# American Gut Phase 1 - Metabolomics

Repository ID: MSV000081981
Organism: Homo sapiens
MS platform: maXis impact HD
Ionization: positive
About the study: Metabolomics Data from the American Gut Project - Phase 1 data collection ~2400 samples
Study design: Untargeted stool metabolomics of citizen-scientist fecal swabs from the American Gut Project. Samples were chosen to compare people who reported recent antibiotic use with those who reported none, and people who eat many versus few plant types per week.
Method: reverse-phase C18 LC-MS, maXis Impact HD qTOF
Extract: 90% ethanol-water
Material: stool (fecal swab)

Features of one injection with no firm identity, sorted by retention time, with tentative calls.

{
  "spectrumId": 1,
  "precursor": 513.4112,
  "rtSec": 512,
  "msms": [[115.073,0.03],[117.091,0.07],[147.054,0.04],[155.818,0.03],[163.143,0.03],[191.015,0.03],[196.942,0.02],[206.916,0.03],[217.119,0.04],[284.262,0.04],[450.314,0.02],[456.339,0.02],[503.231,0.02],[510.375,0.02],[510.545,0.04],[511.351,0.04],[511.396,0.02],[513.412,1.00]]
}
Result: Ion formula C28H58NaO6+; adduct and structure open. Another ion of the same compound would help confirm this.

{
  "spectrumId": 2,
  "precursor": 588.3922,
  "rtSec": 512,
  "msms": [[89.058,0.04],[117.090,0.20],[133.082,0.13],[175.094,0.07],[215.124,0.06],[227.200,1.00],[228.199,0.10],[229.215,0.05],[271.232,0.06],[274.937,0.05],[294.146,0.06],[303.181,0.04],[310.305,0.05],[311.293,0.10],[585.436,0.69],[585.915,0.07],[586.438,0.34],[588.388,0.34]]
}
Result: Best ion formula, uncertain: C34H54NO7+. This scan alone may not settle the call.

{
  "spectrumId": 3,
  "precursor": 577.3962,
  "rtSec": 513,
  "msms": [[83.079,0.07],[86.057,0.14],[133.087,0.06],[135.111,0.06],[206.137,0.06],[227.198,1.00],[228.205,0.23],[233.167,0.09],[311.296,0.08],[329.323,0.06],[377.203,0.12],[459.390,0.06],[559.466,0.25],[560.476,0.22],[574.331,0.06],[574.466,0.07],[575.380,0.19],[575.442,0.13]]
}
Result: Best ion formula, uncertain: C30H57O10+. This scan alone may not settle the call. Some main peaks are unassigned, so the spectrum may be mixed.

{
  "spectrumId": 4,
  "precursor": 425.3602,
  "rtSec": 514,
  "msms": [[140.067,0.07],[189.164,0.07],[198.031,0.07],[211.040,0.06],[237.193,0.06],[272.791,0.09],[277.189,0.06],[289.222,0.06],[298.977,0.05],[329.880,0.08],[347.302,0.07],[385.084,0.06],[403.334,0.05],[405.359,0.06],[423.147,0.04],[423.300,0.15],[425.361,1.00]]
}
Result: Best ion formula, uncertain: C26H49O4+. This scan alone may not settle the call.

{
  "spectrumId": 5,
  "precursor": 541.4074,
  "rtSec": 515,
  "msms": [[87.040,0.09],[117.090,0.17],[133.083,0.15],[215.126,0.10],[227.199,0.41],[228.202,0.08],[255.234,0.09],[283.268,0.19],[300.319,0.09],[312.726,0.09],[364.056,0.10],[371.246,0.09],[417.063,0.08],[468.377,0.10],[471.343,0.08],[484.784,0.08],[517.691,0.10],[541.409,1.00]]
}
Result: Best ion formula, uncertain: C29H58NaO7+. Another ion of the same compound would help confirm this.

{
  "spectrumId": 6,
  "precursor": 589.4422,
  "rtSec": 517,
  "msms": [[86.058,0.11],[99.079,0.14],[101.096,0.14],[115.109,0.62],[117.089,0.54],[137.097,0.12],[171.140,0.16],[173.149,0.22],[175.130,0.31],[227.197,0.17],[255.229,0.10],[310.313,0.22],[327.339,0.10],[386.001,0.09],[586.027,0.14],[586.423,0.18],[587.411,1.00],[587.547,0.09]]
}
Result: Best ion formula, uncertain: C36H61O6+. This scan alone may not settle the call. Some main peaks are unassigned, so the spectrum may be mixed.

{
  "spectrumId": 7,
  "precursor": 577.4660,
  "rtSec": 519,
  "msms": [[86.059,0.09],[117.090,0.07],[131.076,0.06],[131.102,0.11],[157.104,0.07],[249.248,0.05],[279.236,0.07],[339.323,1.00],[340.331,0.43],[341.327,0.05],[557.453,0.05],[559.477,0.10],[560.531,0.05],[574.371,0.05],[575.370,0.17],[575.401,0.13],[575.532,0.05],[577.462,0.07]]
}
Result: Best ion formula, uncertain: C32H65O8+.
Assigned peaks: m/z 117.090 C6H13O2+ | m/z 339.323 C22H43O2+ | m/z 577.462 C32H65O8+ (precursor)

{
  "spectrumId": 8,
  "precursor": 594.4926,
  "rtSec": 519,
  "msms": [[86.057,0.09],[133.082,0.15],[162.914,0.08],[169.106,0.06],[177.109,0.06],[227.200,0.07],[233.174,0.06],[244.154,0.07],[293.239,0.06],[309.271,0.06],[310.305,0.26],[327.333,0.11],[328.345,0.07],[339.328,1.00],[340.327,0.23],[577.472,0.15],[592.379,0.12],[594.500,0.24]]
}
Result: Best ion formula, uncertain: C32H68NO8+. Another ion of the same compound would help confirm this. Some main peaks are unassigned, so the spectrum may be mixed.
